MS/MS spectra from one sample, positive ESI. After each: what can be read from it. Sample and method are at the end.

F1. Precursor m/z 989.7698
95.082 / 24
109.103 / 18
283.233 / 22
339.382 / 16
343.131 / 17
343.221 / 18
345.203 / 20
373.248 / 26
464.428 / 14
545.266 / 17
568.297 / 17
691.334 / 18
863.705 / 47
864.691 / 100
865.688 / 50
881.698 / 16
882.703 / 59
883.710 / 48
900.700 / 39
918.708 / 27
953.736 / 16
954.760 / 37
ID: Precursor loses 2 H2O to 953.736. Fragments with one fitting formula: 109.103 C8H13+. RT = 26.6 min

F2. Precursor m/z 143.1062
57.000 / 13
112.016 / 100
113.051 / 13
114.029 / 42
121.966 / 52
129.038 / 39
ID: Tentative composition C8H15O2+. Much of the strong signal is not assigned to this ion. RT = 24.6 min

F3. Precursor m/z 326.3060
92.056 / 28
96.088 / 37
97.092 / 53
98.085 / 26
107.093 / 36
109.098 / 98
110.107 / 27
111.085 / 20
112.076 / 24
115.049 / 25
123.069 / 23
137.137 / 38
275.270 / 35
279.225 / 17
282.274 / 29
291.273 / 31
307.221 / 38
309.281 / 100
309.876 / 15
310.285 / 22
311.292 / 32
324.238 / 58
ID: Tentative composition C20H40NO2+. Much of the strong signal is not assigned to this ion. RT = 28.3 min

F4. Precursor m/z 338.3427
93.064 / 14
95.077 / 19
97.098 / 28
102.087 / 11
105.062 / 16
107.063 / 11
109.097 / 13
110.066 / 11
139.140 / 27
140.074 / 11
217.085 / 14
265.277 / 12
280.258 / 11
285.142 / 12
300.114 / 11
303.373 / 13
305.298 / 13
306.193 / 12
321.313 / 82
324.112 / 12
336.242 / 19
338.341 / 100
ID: Tentative composition C22H44NO+. RT = 28.4 min

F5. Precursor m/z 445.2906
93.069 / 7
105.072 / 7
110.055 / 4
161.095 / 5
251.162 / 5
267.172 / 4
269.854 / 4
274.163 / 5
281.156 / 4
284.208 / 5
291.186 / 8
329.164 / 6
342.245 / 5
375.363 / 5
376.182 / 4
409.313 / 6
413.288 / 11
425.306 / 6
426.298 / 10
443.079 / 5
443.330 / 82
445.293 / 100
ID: Tentative composition C22H46KO6+. Another ion of the same compound would help confirm this. RT = 27.5 min

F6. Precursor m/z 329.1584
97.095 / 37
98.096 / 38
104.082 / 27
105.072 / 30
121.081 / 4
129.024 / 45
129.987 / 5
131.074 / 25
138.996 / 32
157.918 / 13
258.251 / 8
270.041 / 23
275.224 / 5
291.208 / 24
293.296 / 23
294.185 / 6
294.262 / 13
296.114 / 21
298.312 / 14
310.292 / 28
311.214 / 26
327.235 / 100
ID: Fragments with one fitting formula: 104.082 C3H10N3O+, 98.096 C6H12N+. RT = 27.0 min

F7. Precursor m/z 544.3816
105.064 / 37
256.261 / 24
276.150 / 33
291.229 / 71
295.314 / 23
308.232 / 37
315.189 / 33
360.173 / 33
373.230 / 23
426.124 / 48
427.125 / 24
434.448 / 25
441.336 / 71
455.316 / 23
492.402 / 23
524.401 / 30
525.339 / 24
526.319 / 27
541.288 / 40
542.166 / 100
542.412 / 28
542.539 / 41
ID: Fragments with one fitting formula: 105.064 C3H9N2O2+. RT = 28.4 min

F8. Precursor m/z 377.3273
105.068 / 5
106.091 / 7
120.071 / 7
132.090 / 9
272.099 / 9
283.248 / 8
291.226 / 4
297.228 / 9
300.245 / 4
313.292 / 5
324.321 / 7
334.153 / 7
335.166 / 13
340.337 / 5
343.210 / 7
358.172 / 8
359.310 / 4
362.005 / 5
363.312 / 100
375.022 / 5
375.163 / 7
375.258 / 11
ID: Tentative composition C21H45O5+. Another ion of the same compound would help confirm this. RT = 27.6 min.
Fragment ions: 105.068: C8H9+ | 359.310: C21H43O4+ | 363.312: C20H43O5+

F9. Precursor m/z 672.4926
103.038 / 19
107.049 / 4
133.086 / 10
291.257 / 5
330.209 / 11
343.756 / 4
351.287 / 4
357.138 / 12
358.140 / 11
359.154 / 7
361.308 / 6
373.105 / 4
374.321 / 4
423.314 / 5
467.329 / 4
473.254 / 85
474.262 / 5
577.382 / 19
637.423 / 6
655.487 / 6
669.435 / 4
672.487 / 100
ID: Formula candidates: C37H71NO7P+ (82% of fragment height). RT = 27.9 min

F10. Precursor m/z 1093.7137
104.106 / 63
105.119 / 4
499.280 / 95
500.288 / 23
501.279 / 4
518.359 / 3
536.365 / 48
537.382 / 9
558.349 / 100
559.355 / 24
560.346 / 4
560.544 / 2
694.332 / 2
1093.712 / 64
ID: Ion formula C54H108N2NaO14P2+; adduct and structure open. Another ion of the same compound would help confirm this. RT = 24.6 min.
Fragment ions: 104.106: C5H14NO+ | 1093.712: precursor

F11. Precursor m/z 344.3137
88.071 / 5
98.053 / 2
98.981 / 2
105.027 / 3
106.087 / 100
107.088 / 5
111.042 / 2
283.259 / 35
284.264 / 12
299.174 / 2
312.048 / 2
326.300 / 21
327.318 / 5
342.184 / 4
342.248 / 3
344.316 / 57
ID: Formula candidates: C20H42NO3+ (49% of fragment height). The first would be C20H41NO3 as [M+H]+. If C20H42NO3+: main product ions: 326.300 C20H40NO2+, 283.259 C18H35O2+, 106.087 C4H12NO2+. Precursor loses H2O to 326.300. RT = 27.0 min

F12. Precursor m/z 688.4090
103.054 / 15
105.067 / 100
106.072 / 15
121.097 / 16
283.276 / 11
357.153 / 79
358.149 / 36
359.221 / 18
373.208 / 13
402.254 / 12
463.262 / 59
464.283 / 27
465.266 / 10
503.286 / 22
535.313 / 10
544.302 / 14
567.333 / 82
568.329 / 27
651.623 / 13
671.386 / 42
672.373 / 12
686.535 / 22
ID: Formula candidates: C44H54N3O4+ (92% of fragment height). RT = 27.4 min

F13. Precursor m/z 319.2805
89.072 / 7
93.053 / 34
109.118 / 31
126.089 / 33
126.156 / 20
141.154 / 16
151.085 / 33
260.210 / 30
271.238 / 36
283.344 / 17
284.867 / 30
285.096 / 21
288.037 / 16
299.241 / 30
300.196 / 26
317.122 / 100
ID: Tentative composition C18H39O4+. This scan alone may not settle the call. Much of the strong signal is not assigned to this ion. RT = 27.4 min

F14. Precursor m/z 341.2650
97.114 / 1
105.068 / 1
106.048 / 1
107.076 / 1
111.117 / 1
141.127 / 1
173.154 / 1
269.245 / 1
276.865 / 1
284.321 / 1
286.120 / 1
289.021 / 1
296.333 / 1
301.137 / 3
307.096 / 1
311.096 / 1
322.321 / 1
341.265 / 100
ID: Fragments with one fitting formula: 111.117 C8H15+, 106.048 C3H8NO3+. RT = 26.1 min

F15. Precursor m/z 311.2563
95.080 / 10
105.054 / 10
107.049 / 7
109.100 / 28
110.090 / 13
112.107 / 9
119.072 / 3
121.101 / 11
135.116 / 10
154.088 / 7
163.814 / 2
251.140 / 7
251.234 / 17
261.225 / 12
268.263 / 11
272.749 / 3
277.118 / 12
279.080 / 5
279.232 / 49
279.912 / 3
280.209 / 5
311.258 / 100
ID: Formula candidates: C19H35O3+ (46% of fragment height). Precursor loses C2H4O2 to 251.234. RT = 29.1 min

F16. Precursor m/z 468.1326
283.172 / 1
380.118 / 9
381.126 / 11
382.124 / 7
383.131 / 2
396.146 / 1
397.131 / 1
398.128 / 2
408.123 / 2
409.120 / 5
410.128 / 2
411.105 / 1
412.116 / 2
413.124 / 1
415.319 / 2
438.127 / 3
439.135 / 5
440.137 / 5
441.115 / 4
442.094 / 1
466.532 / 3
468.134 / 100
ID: Precursor loses CO to 440.137. RT = 28.2 min

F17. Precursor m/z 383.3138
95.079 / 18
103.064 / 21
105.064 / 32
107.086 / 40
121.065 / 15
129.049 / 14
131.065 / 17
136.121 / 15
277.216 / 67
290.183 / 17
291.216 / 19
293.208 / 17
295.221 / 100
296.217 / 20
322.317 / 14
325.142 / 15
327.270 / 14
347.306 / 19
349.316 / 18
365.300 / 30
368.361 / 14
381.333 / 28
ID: Precursor loses H2O to 365.300. Fragments with one fitting formula: 107.086 C8H11+. RT = 27.8 min

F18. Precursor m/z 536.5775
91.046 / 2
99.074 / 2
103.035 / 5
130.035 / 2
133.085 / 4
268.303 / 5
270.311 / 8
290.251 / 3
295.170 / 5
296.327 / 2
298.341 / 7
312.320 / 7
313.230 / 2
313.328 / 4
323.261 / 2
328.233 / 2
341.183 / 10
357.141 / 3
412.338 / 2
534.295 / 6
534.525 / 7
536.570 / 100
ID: No confident match or formula. RT = 28.1 min

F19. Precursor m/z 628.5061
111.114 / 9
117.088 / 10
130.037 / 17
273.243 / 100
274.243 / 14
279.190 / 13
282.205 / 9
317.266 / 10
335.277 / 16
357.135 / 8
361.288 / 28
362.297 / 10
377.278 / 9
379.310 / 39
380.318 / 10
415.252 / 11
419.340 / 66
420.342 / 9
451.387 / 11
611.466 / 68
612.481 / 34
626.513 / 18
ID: Formula candidates: C38H66N3O4+ (84% of fragment height). RT = 28.5 min

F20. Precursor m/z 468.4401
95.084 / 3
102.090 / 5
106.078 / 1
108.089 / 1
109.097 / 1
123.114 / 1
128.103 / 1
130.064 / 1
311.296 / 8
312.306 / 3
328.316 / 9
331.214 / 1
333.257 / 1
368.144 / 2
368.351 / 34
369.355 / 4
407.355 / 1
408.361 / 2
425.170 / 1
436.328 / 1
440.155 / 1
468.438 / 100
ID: [M+H]+ of C29H57NO3; a weak lead is CCCCCCCCCCCCCCCCCC(=O)OCCN1C(C)(C)CC(O)CC1(C)C or something close to it. RT = 24.1 min.
Candidates for C29H57NO3 [M+H]+, with the chance of each: CCCCCCCCCCCCCCCCCC(=O)OCCN1C(C)(C)CC(O)CC1(C)C 70% | none of these 30%
Fragment ions: 95.084: C7H11+ | 102.090: C5H12NO+ | 311.296: C20H39O2+ | 328.316: C20H42NO2+ | 368.351: C23H46NO2+ | 468.438: precursor

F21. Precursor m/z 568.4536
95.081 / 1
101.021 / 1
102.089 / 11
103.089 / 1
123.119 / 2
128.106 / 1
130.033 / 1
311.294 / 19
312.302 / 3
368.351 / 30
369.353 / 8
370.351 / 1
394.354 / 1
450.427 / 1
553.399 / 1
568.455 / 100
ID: C33H62NO6+; most likely C33H61NO6 as [M+H]+. No structure assigned. RT = 25.3 min.
Candidates for C33H61NO6 [M+H]+, with the chance of each: CCCCCCCCCCCCCCCCCC(=O)OCCN1C(C)(C)CC(OC(=O)CCC(=O)O)CC1(C)C (in silico) 22% | none of these 78%
Fragment ions: 102.089: C5H12NO+ | 311.294: C20H39O2+ | 368.351: C23H46NO2+ | 568.455: precursor

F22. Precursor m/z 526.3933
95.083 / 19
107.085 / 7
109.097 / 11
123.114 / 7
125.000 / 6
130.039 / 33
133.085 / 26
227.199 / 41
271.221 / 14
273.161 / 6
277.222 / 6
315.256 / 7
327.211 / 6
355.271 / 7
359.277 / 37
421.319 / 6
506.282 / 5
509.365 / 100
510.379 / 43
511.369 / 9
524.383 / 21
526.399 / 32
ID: Formula candidates: C30H53N3NaO3+ (97% of fragment height). Precursor loses NH3 to 509.365. RT = 25.3 min

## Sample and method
Species: Bacteria (unidentified marine isolate)
Acquired on: micrOTOF-Q II
Medium: A1 liquid medium
Method: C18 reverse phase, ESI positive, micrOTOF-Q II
Extract: ethyl acetate
Material: bacterial culture extract
Insecticidal activity class: C
Project: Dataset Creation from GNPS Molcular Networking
Tags: Marine, Bacteria
MassIVE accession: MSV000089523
